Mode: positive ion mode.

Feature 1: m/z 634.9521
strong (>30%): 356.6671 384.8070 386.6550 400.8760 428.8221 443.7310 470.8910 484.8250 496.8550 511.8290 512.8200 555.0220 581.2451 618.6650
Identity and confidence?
Likely inorganic or metal-containing ion. RT = 33.1 min

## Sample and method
Species: Homo sapiens
Acquired on: Orbitrap Eclipse
Sample: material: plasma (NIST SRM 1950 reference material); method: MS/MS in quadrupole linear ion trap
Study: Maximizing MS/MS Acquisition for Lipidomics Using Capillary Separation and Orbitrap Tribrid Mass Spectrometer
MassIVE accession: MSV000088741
